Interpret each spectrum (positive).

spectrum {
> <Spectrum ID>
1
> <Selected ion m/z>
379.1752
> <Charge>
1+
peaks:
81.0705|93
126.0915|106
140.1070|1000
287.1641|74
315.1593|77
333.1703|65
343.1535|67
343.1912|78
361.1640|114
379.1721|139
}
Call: Main product ions: 315.1593 C19H23O4+, 287.1641 C18H23O3+, 81.0705 C6H9+. C20H27O7+; most likely C20H26O7 as [M+H]+. No structure assigned. Some main peaks are unassigned, so the spectrum may be mixed. Retention time: 439 s.

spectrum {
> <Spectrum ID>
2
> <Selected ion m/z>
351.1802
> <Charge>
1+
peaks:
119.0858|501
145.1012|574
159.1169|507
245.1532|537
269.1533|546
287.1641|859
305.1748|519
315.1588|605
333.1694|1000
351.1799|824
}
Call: Assigned ions: 305.1748 C18H25O4+, 287.1641 C18H23O3+, 159.1169 C12H15+. C19H27O6+; most likely C19H26O6 as [M+H]+. No structure assigned. Retention time: 439 s.

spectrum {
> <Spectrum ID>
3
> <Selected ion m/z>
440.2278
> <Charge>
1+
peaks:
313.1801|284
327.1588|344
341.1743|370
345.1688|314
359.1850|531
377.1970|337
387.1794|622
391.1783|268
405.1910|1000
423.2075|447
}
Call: Fragment formulas: 405.1910 C22H29O7+, 377.1970 C21H29O6+, 313.1801 C20H25O3+. C22H34NO8+; most likely C22H30O8 as [M+NH4]+. No structure assigned. Retention time: 439 s.

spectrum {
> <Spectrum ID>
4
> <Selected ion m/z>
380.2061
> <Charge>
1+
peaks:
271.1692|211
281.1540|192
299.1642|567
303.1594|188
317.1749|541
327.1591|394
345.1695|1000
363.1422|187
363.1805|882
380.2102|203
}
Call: C20H30NO6+; most likely C20H26O6 as [M+NH4]+. No structure assigned. Retention time: 445 s.

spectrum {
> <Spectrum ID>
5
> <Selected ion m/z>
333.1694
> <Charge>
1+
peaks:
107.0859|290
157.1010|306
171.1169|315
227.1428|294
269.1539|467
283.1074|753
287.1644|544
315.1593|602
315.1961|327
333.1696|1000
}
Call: Assigned ions: 315.1593 C19H23O4+, 287.1644 C18H23O3+, 269.1539 C18H21O2+, 227.1428 C16H19O+, 171.1169 C13H15+, 107.0859 C8H11+. The ion is C19H25O5+. Retention time: 446 s.

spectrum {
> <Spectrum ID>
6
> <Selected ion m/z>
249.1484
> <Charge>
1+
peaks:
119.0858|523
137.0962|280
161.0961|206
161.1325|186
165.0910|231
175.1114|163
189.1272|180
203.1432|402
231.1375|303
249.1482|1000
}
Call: C15H21O3+; most likely C15H20O3 as [M+H]+. No structure assigned. Retention time: 450 s.

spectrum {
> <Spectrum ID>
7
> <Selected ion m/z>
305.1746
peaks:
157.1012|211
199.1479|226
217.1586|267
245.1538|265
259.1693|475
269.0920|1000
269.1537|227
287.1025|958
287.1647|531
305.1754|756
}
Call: The ion is C18H25O4+. Retention time: 451 s.

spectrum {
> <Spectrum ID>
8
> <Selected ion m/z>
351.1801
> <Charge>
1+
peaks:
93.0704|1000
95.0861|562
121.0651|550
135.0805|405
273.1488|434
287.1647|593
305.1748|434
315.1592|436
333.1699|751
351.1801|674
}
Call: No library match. No confident formula. Neutral losses: H2O to 333.1699, 2 H2O to 315.1592, CH2O2 to 305.1748, CH2O2 + H2O to 287.1647. Low-mass fragments fit 135.0805 C9H11O+, 121.0651 C8H9O+, 95.0861 C7H11+, 93.0704 C7H9+. Retention time: 452 s.

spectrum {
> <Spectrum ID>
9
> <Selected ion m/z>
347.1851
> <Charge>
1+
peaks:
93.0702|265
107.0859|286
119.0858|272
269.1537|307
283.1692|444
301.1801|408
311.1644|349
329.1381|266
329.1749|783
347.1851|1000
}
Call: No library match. No confident formula. Neutral losses: H2O to 329.1749, 2 H2O to 311.1644, CH2O2 to 301.1801, CH2O2 + H2O to 283.1692. Low-mass fragments fit 119.0858 C9H11+, 107.0859 C8H11+, 93.0702 C7H9+. Retention time: 453 s.

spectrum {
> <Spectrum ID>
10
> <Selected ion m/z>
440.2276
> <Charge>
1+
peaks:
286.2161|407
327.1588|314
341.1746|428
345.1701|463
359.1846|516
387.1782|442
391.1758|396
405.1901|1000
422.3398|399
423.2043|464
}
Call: Fragment formulas: 391.1758 C21H27O7+, 345.1701 C20H25O5+, 341.1746 C21H25O4+. The ion is C22H34NO8+. Retention time: 457 s.

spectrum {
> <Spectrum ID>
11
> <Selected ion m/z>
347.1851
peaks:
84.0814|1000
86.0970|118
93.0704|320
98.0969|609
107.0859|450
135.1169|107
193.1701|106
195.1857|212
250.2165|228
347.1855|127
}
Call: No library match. No confident formula. Low-mass fragments fit 135.1169 C10H15+, 107.0859 C8H11+, 98.0969 C6H12N+, 93.0704 C7H9+, 86.0970 C5H12N+, 84.0814 C5H10N+. Retention time: 459 s.

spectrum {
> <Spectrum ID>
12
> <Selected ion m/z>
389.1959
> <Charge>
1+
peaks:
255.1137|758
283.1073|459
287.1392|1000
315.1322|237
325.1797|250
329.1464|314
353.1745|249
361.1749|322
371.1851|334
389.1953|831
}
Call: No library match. No confident formula. Neutral losses: CH2O2 + H2O to 325.1797. Retention time: 461 s.

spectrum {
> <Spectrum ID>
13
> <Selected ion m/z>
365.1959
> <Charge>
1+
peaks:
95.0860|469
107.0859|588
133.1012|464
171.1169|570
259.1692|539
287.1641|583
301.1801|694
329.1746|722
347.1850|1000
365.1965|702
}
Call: Fragment formulas: 301.1801 C19H25O3+, 287.1641 C18H23O3+, 259.1692 C17H23O2+, 171.1169 C13H15+, 107.0859 C8H11+, 95.0860 C7H11+. C20H29O6+; most likely C20H28O6 as [M+H]+. No structure assigned. Retention time: 461 s.

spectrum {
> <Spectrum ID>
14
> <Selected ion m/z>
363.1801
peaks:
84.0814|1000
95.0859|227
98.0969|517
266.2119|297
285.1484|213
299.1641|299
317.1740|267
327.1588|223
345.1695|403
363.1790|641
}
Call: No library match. No confident formula. Neutral losses: H2O to 345.1695, 2 H2O to 327.1588, CH2O2 + H2O to 299.1641. Low-mass fragments fit 98.0969 C6H12N+, 95.0859 C7H11+, 84.0814 C5H10N+. Retention time: 461 s.

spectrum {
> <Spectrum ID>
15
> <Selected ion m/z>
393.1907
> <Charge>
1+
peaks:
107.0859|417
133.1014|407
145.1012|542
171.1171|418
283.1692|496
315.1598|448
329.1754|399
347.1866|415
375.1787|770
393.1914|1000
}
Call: Main product ions: 315.1598 C19H23O4+, 283.1692 C19H23O2+, 171.1171 C13H15+, 107.0859 C8H11+. C21H29O7+; most likely C21H28O7 as [M+H]+. No structure assigned. Retention time: 463 s.

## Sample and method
Source given for the study: environmental samples
Acquired on: Q Exactive
Preparation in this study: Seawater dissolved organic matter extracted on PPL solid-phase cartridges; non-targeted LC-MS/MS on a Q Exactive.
Extract: PPL solid-phase extraction
Material: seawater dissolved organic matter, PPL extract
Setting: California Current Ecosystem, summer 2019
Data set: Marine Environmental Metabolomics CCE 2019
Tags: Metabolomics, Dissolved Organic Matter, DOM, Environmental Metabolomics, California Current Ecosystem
